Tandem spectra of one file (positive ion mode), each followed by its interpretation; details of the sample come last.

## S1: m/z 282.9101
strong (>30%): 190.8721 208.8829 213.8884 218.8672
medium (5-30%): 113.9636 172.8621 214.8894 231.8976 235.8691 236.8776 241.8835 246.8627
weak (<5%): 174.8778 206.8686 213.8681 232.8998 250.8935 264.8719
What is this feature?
Reads as inorganic or metal-containing ion. (p = 0.80). tR 0.4 min.

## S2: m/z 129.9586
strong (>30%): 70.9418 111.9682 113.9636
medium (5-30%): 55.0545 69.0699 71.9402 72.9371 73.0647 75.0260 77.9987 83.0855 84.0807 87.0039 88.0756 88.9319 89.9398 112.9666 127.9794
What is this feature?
Reads as iron adduct ion (FeC2H4NO2+). (p = 0.97). tR 0.4 min.

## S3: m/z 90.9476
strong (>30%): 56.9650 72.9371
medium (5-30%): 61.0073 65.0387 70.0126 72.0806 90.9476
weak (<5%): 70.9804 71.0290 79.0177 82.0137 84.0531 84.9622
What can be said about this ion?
Reads as inorganic or metal-containing ion. This scan alone may not settle the call. (p = 0.78). tR 0.5 min.

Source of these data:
The study covers: Aspergillaceae sp., Meruliaceae sp.
Instrument: Q Exactive Plus
This injection: material: surface swab of wetted wood coupon (microbial growth); method: reverse phase LC-MS/MS, Q Exactive Plus; extract: ethanol swab extract
Dataset: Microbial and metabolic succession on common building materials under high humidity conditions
